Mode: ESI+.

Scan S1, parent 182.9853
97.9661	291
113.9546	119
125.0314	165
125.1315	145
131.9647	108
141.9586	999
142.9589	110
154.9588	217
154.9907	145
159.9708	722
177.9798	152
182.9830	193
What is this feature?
Likely iron adduct ion: FeC5H7N2O2+. Retention time: 2.5 min.

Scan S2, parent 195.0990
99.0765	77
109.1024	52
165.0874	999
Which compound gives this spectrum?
Ion formula probably C9H16NaO3+. Retention time: 2.8 min.
Peaks:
- m/z 165.0874 C8H14NaO2+ (loss of CH2O)

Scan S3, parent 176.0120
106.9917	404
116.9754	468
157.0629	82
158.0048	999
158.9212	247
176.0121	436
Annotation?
Likely iron adduct ion: FeC5H12O3+. A better scan would help confirm this. Retention time: 1.6 min.

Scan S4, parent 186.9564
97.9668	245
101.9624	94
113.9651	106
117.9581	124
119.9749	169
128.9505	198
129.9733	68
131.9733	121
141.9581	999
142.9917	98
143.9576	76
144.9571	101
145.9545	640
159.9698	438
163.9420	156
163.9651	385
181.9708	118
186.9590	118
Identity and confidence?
Likely inorganic or metal-containing ion. Retention time: 0.8 min.

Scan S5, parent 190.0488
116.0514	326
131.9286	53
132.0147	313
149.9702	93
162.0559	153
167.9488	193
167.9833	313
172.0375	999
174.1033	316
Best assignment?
Ion formula probably C10H8NO3+. A better scan would help confirm this. Much of the strong signal is not assigned to this ion. Retention time: 2.6 min.

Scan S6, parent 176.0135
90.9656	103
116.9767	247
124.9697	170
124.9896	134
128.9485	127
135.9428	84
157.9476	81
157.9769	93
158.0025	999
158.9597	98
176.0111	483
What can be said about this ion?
Likely iron adduct ion: FeC5H12O3+. A better scan would help confirm this. Retention time: 0.9 min.

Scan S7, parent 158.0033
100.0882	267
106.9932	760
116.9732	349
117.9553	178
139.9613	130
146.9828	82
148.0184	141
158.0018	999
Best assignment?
Likely inorganic or metal-containing ion. A better scan would help confirm this. Retention time: 0.8 min.

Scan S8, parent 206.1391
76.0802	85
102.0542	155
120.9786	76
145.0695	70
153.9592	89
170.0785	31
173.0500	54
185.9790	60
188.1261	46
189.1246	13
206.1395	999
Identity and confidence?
Tentatively Dexpanthenol, CC(C)(CO)C(O)C(=O)NCCCO (C9H19NO4, [M+H]+). Retention time: 2.7 min.

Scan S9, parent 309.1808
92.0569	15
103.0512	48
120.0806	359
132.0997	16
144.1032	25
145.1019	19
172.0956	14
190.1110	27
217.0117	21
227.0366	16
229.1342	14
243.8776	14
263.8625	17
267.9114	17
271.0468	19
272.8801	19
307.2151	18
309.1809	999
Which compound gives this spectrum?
Tentatively Bestatin, CC(C)CC(NC(=O)C(O)C(N)Cc1ccccc1)C(=O)O or a related isomer (C16H24N2O4, [M+H]+). Retention time: 2.9 min.
Peaks:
- m/z 103.0512 C3H7N2O2+
- m/z 120.0806 C8H10N+ (loss of C8H15NO4)
- m/z 145.1019 C11H13+ (loss of C5H12N2O4)
- m/z 309.1809 precursor
Candidates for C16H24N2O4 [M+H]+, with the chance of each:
- Bestatin, CC(C)CC(NC(=O)C(O)C(N)Cc1ccccc1)C(=O)O 0.32
- CCCCC(NC(=O)C(O)C(N)Cc1ccccc1)C(=O)O 0.10
- not listed 0.58

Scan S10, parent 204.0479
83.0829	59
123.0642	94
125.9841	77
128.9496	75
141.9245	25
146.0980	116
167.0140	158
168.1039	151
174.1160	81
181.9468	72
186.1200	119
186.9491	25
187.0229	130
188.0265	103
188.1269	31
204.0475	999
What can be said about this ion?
Ion formula C8H11FNO2S+; adduct and structure open. A better scan would help confirm this. Retention time: 1.6 min.

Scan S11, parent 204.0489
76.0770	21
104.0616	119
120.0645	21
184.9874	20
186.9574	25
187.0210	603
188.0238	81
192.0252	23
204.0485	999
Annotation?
Ion formula C8H11FNO2S+; adduct and structure open. Likely class: Benzene and substituted derivatives. A better scan would help confirm this. Retention time: 2.0 min.
Peaks:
- m/z 104.0616 C8H8+•
- m/z 187.0210 C8H8FO2S+ (loss of NH3)
- m/z 204.0485 precursor

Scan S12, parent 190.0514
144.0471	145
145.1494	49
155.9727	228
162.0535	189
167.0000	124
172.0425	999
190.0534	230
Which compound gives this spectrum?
Ion formula C10H8NO3+; adduct and structure open. A better scan would help confirm this. Retention time: 2.7 min.

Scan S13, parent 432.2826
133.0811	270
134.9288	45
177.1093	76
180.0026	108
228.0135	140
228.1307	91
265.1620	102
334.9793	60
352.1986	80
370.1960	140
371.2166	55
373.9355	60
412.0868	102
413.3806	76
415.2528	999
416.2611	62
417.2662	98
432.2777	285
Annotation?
Tentatively Nonaethylene glycol, OCCOCCOCCOCCOCCOCCOCCOCCOCCO (C18H38O10, [M+NH4]+). A better scan would help confirm this. Retention time: 2.6 min.
Peaks:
- m/z 352.1986 C15H30NO8+ (loss of C3H12O2)
- m/z 415.2528 C18H39O10+ (loss of NH3)
- m/z 432.2777 precursor
Candidates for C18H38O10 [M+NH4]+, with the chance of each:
- Nonaethylene glycol, OCCOCCOCCOCCOCCOCCOCCOCCOCCO 0.69
- not listed 0.31

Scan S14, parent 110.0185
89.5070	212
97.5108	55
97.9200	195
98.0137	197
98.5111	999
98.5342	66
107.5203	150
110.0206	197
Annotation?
Likely magnesium adduct ion: MgC2H7O2Na+. A better scan would help confirm this. Retention time: 2.0 min.

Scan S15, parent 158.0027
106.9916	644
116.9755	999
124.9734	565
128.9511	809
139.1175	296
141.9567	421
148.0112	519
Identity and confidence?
Likely inorganic or metal-containing ion. A better scan would help confirm this. Retention time: 2.5 min.

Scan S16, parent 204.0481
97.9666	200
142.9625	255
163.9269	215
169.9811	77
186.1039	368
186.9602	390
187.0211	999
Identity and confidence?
Ion formula C8H11FNO2S+; adduct and structure open. A better scan would help confirm this. Retention time: 0.8 min.

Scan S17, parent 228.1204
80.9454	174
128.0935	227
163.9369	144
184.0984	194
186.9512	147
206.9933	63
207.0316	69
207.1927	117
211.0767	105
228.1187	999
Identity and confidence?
Ion formula C9H19NNaO4+; adduct and structure open. Another ion of the same compound would help confirm this. Retention time: 2.8 min.

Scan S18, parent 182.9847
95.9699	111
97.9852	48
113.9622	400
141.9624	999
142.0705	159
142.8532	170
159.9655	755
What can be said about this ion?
Likely inorganic or metal-containing ion. Retention time: 1.9 min.

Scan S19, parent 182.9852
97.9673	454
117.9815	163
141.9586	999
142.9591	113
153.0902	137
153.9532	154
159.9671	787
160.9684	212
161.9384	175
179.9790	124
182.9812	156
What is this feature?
Likely iron adduct ion: FeC5H7N2O2+. Retention time: 0.8 min.

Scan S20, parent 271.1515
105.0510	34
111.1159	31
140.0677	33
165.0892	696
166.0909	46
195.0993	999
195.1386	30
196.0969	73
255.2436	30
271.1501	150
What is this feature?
Ion formula probably C10H19N6O3+. Another ion of the same compound would help confirm this. Retention time: 2.7 min.
Peaks:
- m/z 195.0993 C7H11N6O+ (loss of C3H8O2)
- m/z 271.1501 precursor

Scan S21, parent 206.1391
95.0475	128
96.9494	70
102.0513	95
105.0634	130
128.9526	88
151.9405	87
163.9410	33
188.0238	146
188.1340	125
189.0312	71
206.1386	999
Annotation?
Ion formula C9H20NO4+; adduct and structure open. A better scan would help confirm this. Retention time: 1.8 min.

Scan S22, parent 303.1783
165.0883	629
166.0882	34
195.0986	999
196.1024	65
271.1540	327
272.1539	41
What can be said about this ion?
Ion formula probably C11H23N6O4+. A better scan would help confirm this. Retention time: 2.7 min.

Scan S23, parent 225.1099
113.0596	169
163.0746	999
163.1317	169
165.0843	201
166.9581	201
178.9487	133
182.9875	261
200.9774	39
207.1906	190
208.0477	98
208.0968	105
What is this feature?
Ion formula probably C10H18NaO4+. Retention time: 3.0 min.

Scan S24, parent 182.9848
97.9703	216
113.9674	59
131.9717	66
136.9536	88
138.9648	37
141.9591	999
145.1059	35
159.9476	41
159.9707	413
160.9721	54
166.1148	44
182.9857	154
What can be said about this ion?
Likely inorganic or metal-containing ion. Retention time: 1.4 min.

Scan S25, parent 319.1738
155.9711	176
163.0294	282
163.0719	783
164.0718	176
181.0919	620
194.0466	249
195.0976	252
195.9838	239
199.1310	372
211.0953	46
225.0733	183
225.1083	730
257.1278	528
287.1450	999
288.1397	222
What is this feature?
Tentatively COCN(CO)c1nc(NCO)nc(N(COC)COC)n1 or a related isomer (C11H22N6O5, [M+H]+). A better scan would help confirm this. Retention time: 2.7 min.
Peaks:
- m/z 181.0919 C4H13N4O4+ (loss of C7H10N2O)
- m/z 195.0976 C6H15N2O5+ (loss of C5H8N4)
- m/z 199.1310 C7H15N6O+ (loss of C4H8O4)
- m/z 225.0733 C9H11N3O4+•
- m/z 225.1083 C8H13N6O2+ (loss of C3H10O3)
- m/z 287.1450 C10H19N6O4+ (loss of CH4O)
Candidates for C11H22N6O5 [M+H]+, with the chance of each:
- COCN(CO)c1nc(NCO)nc(N(COC)COC)n1 0.24
- COCNc1nc(N(CO)COC)nc(N(CO)COC)n1 0.19
- not listed 0.57

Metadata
Organism: Homo sapiens
Acquired on: maXis
Preparation in this study: Saliva extracted with methanol-water (4:1); reverse-phase C18 LC-MS/MS, positive electrospray ionisation, maXis QTOF; features processed with MZmine2 and GNPS.
Clinical group: healthy, caries free
Method: C18 reverse phase, ESI positive, maXis
Material: saliva
Dentition stage: Mixed
Extract: methanol-water (4:1)
Project: Children Saliva
